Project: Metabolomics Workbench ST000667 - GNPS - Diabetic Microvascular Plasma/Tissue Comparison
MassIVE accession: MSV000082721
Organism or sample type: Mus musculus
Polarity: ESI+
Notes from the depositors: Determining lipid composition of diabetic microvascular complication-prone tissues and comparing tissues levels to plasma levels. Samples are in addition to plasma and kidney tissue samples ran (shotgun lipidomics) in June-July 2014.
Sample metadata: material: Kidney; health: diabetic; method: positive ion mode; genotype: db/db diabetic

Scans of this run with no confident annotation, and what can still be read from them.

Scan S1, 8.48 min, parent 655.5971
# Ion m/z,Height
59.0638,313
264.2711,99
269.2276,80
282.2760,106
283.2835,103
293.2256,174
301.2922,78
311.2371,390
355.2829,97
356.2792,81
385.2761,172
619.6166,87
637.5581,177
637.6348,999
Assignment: Ion formula probably C39H79N2O5+.

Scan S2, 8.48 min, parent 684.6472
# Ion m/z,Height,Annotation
135.0622,39,
177.1088,51,
264.2681,31,C18H34N+
282.2790,89,C18H36NO+
300.2901,29,C18H38NO2+
630.6155,26,C42H80NO2+
648.6257,134,C42H82NO3+
666.6367,649,C42H84NO4+
667.2968,52,
684.6485,999,precursor
Assignment: A weak lead: Cer 42:0;O4, C42H85NO5, [M+H]+.

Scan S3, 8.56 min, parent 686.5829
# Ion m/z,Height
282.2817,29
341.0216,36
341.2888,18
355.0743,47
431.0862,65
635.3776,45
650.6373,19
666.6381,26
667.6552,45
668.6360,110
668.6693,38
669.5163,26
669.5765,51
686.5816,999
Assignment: The ion is C42H81KNO3+. Another ion of the same compound would help confirm this.

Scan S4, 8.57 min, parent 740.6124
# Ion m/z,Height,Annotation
311.2373,111,C22H31O+
313.2816,66,
395.3499,560,C25H47O3+
418.3116,86,
467.3747,165,C28H51O5+
599.5012,999,C39H67O4+
625.4968,146,
625.5289,140,
705.5692,115,
705.5881,97,C47H77O4+
723.4820,73,
723.5693,122,
723.6071,138,
740.6148,773,precursor
Assignment: Ion formula probably C47H82NO5+.

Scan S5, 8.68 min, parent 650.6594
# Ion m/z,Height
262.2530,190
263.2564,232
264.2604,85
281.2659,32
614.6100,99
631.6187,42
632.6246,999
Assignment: Candidate ion formulas, none certain: C46H84N+ (score 0.56, explains 42%). The first would be C46H80 as [M+NH4]+. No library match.

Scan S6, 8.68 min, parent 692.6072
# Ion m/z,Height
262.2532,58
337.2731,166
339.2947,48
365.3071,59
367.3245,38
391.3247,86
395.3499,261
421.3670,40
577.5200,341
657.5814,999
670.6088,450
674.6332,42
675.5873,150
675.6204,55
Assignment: Reads as inorganic or metal-containing ion.

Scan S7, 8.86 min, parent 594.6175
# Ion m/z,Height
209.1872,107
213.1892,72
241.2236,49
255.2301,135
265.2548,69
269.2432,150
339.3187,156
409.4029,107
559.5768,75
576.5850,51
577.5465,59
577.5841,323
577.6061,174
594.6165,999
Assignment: Ion formula probably C39H80NO2+.

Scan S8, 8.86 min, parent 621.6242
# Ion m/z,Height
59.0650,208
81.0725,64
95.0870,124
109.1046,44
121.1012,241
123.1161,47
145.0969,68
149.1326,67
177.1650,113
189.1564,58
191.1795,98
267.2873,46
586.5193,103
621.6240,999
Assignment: Fragments with one fitting formula: 149.1326 C11H17+, 145.0969 C6H13N2O2+, 121.1012 C9H13+. No formula scored well. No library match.

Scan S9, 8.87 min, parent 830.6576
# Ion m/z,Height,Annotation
149.1379,18,
184.0748,45,
195.0351,19,
197.0824,37,C10H13O4+
198.0763,22,C9H12NO4+
203.1800,16,
387.2487,18,
689.6417,514,C45H85O4+
771.4976,33,
795.6169,55,
813.6342,167,C47H90O8P+
830.6671,999,precursor
Assignment: Ion formula probably C47H93NO8P+. Class: Glycerophospholipids.

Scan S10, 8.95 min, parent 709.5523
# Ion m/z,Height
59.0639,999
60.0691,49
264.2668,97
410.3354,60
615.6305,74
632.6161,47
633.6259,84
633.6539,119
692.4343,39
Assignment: Ion formula probably C47H74NaO3+. Another ion of the same compound would help confirm this.

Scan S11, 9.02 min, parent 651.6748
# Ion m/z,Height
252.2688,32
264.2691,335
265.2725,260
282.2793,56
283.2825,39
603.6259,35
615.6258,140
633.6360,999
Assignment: The ion is C42H87N2O2+. Another ion of the same compound would help confirm this.

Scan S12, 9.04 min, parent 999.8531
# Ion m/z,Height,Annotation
184.0736,136,C9H12O4+•
685.5626,40,C40H77O8+
941.8011,999,C56H109O10+
999.8517,316,precursor
Assignment: Ion formula probably C58H115N2O10+.

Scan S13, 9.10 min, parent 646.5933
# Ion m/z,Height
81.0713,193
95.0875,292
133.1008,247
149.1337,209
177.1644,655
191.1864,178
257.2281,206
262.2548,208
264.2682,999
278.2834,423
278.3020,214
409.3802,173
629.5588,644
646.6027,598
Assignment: Fragments with one fitting formula: 149.1337 C11H17+. Candidate ion formulas, none certain: C45H76NO+ (score 0.29, explains 65%); C38H80NO6+ (score 0.21, explains 65%). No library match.

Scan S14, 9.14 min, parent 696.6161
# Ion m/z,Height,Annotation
282.2798,142,C18H36NO+
310.3106,135,C20H40NO+
369.3533,91,C27H45+
395.3161,125,C24H43O4+
397.3289,223,C24H45O4+
423.3477,190,C26H47O4+
549.4717,81,
577.5108,144,C36H67NO4+•
581.5340,113,C40H69O2+
605.5493,122,C39H73O4+
660.6651,121,
661.5952,76,
678.6735,999,
696.6177,543,precursor
Assignment: Ion formula probably C42H82NO6+. This scan alone may not settle the call.

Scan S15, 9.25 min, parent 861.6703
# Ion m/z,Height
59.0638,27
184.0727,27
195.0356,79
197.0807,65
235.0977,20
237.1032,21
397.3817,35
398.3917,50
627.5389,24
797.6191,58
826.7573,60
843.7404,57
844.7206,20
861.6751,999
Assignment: No formula scored well. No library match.

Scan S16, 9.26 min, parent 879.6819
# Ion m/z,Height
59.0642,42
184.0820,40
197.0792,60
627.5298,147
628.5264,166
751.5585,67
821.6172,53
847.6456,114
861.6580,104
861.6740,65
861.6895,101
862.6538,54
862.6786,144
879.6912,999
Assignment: Precursor loses H2O to 861.6740. No formula scored well. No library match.

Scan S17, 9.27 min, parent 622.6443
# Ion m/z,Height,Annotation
149.1278,45,
167.1431,48,C11H19O+
254.2789,59,
279.2713,62,
283.2654,78,C18H35O2+
283.2726,47,
335.3274,51,
409.3996,75,
547.5803,130,C38H75O+
587.6053,370,
604.6444,102,C41H82NO+
605.5707,91,
605.6201,999,C41H81O2+
622.6452,779,precursor
Assignment: Ion formula probably C41H84NO2+. This scan alone may not settle the call.
Candidates for C41H83NO2 [M+H]+, with the chance of each: CCCCCCCCCCCCCCCCCCCCCCC(=O)NC(C)C(O)CCCCCCCCCCCCCCC (in silico), p=7%; CCCCCCCCCCCCCCCCCCCCCCC(=O)NC(CO)CCCCCCCCCCCCCCCC (in silico), p=5%; none of these, p=88%

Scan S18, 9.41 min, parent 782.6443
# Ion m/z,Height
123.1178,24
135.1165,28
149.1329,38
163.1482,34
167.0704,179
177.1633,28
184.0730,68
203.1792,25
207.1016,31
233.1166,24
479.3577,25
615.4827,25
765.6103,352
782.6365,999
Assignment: Fragments with one fitting formula: 163.1482 C12H19+, 149.1329 C11H17+, 135.1165 C10H15+, 123.1178 C9H15+. No formula scored well. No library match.

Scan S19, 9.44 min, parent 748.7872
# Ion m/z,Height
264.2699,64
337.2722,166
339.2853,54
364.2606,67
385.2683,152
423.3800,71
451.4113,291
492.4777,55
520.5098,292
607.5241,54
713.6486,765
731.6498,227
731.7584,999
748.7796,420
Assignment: Ion formula probably C50H102NO2+.

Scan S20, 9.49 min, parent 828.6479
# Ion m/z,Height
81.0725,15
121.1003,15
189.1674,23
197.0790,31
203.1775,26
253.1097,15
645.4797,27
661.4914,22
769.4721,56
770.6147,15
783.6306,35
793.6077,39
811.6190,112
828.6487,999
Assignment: Precursor loses CH3NO to 783.6306. No formula scored well. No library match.

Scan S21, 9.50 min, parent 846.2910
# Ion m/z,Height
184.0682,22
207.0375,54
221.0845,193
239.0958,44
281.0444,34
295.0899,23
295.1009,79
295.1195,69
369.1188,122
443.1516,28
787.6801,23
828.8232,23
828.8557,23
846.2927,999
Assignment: Reads as siloxane background ion.

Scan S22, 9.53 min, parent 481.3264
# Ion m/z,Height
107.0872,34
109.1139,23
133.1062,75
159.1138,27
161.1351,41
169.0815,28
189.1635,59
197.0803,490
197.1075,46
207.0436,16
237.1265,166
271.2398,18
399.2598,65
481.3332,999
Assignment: Candidate ion formulas, none certain: C26H45N2O6+ (score 0.29, explains 76%). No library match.

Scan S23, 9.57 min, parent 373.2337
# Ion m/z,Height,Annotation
119.0838,53,
123.1200,56,
167.0751,96,
182.0582,61,
189.1641,147,C14H21+
197.0814,875,C10H13O4+
237.1127,312,C13H17O4+
263.1319,52,
277.1435,54,
323.1973,70,
327.2278,115,C20H32NaO2+
341.2129,131,
355.2276,198,C21H32NaO3+
373.2368,999,precursor
Assignment: Ion formula probably C21H34NaO4+.
Candidates for C21H34O4 [M+Na]+, with the chance of each: CCC(C)(C)C(=O)OCC(=O)OC(C)(C)C12CC3CC(CC(C3)C1)C2, p=34%; none of these, p=66%

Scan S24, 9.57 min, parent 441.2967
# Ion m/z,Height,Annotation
121.1068,53,
147.1169,110,C11H15+
157.0943,73,
181.0825,52,C8H14NaO3+
197.0804,709,C10H13O4+
198.0823,82,
221.1229,58,
231.2128,108,C17H27+
237.1068,80,
273.1484,64,
305.1762,57,C18H25O4+
409.2712,85,C25H38NaO3+
423.2837,133,
441.2991,999,precursor
Assignment: Ion formula probably C26H42NaO4+.

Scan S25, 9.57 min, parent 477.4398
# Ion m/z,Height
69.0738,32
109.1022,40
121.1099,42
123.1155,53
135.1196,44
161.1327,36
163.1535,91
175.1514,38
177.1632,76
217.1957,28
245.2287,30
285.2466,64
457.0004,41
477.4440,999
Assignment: Fragments with one fitting formula: 161.1327 C12H17+, 109.1022 C8H13+. No formula scored well. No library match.

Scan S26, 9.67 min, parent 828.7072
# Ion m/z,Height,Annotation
196.0750,38,
211.0958,999,C11H15O4+
327.3046,35,
395.3624,43,
613.5651,157,
645.4784,94,
769.4724,90,
811.6563,58,
Assignment: Ion formula probably C52H94NO6+.

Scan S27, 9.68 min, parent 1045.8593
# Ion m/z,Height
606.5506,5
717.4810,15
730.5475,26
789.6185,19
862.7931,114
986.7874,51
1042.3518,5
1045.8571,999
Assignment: Ion formula probably C64H117O10+. Another ion of the same compound would help confirm this.

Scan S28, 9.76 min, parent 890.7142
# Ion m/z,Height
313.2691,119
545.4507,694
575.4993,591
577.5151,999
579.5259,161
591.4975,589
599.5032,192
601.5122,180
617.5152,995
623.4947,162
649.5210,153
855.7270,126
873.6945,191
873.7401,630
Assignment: The ion is C57H96NO6+.

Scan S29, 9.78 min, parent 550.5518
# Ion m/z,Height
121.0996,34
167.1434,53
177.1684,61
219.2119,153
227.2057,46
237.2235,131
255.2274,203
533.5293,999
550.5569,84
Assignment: Precursor loses NH3 to 533.5293. Candidate ion formulas, none certain: C36H72NO2+ (score 0.89, explains 51%). If C36H72NO2+: fragment formulas: 533.5293 C36H69O2+, 237.2235 C16H29O+, 219.2119 C16H27+, 167.1434 C11H19O+. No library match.
